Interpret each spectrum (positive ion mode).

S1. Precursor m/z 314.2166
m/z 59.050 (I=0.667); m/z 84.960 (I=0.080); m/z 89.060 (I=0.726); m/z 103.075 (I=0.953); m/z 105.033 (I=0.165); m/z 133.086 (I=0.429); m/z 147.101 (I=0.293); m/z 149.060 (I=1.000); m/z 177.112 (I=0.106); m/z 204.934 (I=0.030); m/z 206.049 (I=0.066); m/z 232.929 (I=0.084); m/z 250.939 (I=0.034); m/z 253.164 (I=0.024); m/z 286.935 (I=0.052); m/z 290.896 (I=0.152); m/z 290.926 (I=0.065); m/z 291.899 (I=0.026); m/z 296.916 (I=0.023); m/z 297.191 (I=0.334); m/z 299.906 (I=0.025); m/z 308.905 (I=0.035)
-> Likely hexaethylene glycol monomethyl ether, COCCOCCOCCOCCOCCOCCO (C13H28O7, [M+NH4]+). Estimated probability 0.72. tR 142 s.
Peak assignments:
  59.050 C3H7O+
  89.060 C4H9O2+
  103.075 C5H11O2+ (piece *CCOCCOC)
  105.033 C7H5O+
  133.086 C6H13O3+
  147.101 C7H15O3+ (piece *CCOCCOCCOC)
  149.060 C9H9O2+
  297.191 C13H29O7+
Candidates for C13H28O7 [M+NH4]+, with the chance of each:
  72% hexaethylene glycol monomethyl ether, COCCOCCOCCOCCOCCOCCO
  28% not listed

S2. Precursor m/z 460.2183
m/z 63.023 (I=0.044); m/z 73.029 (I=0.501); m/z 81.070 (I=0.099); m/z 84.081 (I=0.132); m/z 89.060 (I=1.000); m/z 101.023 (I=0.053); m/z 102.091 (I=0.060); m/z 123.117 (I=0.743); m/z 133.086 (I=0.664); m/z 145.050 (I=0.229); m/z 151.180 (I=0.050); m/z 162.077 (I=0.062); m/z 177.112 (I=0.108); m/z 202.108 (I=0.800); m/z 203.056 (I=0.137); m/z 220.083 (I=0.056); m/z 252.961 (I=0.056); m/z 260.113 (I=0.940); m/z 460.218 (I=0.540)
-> Tentative composition C21H34NO10+. Estimated probability 0.53. tR 142 s.
Peak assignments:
  63.023 C5H3+
  73.029 C3H5O2+
  81.070 C6H9+
  84.081 C5H10N+
  89.060 C4H9O2+
  101.023 C4H5O3+
  102.091 C5H12NO+
  123.117 C9H15+
  133.086 C6H13O3+
  145.050 C6H9O4+
  162.077 C6H12NO4+
  177.112 C8H17O4+
  202.108 C9H16NO4+
  203.056 C8H11O6+
  220.083 C8H14NO6+
  260.113 C11H18NO6+
  460.218 C21H34NO10+ (precursor)

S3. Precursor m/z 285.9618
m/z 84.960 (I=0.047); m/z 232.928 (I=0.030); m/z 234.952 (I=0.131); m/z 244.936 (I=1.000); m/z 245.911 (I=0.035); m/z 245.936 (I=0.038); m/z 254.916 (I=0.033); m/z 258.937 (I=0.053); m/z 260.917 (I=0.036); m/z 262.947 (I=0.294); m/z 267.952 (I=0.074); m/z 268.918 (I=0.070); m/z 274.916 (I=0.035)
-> Likely inorganic or metal-containing ion. Estimated probability 0.80. tR 143 s.

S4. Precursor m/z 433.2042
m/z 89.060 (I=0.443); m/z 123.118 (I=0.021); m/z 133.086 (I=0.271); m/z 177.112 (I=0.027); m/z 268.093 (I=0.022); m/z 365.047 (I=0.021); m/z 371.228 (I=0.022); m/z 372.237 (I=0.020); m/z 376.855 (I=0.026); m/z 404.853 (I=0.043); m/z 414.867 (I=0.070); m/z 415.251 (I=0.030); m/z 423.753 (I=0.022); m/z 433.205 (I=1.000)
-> Tentative composition C18H34NaO10+. This ion alone may not settle the call. Estimated probability 0.84. tR 143 s.
Peak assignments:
  89.060 C4H9O2+
  123.118 C9H15+
  133.086 C6H13O3+
  177.112 C8H17O4+
  433.205 C18H34NaO10+ (precursor)

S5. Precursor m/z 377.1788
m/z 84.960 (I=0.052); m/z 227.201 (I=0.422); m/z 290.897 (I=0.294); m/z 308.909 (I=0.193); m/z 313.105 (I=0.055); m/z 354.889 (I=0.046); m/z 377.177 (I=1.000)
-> The ion is C15H30NaO9+. This scan alone may not settle the call. tR 144 s.

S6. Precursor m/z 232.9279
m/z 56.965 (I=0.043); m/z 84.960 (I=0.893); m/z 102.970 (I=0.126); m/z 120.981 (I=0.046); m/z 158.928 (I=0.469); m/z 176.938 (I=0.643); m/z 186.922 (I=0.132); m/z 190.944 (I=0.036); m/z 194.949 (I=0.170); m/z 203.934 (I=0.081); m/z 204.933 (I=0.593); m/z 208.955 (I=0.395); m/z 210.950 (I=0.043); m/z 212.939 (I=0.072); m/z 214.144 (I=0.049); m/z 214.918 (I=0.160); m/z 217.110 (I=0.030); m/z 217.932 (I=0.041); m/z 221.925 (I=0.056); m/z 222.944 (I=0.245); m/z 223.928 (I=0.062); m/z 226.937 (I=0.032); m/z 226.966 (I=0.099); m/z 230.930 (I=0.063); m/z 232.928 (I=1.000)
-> Likely inorganic or metal-containing ion. Estimated probability 0.80. tR 145 s.

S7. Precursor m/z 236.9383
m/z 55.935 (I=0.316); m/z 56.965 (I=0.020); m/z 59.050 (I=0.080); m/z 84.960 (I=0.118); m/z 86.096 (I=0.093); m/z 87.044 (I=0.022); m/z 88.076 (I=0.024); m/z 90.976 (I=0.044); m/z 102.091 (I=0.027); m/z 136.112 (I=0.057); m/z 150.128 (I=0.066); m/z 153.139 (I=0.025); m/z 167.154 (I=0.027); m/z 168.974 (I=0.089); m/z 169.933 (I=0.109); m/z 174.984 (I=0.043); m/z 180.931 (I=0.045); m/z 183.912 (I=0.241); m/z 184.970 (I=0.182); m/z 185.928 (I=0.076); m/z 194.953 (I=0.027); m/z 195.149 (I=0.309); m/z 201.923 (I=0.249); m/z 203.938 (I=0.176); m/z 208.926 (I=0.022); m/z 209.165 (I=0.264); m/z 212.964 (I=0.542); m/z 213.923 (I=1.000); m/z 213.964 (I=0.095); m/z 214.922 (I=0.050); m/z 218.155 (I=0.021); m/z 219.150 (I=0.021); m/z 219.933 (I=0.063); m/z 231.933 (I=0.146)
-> Likely inorganic or metal-containing ion. Estimated probability 0.80. tR 145 s.

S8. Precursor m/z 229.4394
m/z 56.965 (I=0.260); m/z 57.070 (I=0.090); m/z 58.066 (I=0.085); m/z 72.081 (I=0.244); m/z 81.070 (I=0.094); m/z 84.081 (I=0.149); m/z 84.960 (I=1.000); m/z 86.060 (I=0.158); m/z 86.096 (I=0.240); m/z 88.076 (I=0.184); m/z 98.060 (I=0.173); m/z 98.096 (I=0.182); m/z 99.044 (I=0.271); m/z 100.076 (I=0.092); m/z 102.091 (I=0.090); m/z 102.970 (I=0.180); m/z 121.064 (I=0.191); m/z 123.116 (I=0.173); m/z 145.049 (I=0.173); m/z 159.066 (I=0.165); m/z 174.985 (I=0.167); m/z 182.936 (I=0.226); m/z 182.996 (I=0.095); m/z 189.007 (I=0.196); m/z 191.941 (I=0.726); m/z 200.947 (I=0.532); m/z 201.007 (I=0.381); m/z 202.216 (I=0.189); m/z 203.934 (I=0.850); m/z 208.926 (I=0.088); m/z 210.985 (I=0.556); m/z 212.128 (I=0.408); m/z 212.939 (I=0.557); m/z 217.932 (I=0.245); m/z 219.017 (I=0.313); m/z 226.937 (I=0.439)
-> No confident formula. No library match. tR 145 s.

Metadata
Acquired on: Q Exactive
Study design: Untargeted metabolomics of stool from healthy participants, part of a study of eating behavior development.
Method: C18 RP-UHPLC, Q Exactive, positive mode
Run type: blank
Project: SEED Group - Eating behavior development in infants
Tags: Metabolomics
